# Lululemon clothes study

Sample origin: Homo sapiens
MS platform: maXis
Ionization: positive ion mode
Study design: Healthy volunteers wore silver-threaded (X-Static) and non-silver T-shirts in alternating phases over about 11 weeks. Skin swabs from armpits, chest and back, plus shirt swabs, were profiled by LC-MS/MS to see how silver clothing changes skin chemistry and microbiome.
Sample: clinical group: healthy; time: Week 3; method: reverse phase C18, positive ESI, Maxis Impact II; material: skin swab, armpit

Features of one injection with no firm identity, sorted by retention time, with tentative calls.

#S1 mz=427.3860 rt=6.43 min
324.3252 <100> = C21H42NO+; 325.3278 <32>; 326.3315 <4>; 427.3884 <19> = C25H51N2O3+ (precursor)
Annotation: Tentatively carboxymethyl-dimethyl-[3-(octadecanoylamino)propyl]azanium, CCCCCCCCCCCCCCCCCC(=O)NCCC[N+](C)(C)CC(=O)[O-] or a related isomer (C25H50N2O3, [M+H]+). A better scan would help confirm this. Estimated probability 0.55.
Structure candidates for C25H50N2O3 [M+H]+, most likely first: carboxymethyl-dimethyl-[3-(octadecanoylamino)propyl]azanium, CCCCCCCCCCCCCCCCCC(=O)NCCC[N+](C)(C)CC(=O)[O-] 55% | CC(C)CCCCCCCCCCCCCCC(=O)NCCC[N+](C)(C)CC(=O)[O-] 4% | none of these 41%

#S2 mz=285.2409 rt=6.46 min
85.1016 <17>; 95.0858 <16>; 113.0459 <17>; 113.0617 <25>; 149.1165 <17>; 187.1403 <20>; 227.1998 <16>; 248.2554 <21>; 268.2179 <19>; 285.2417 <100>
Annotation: The ion is C17H33O3+. This ion alone may not settle the call.

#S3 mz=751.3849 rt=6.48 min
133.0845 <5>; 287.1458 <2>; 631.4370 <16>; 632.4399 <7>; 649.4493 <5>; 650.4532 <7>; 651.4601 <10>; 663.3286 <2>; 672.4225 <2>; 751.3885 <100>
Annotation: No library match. No confident formula.
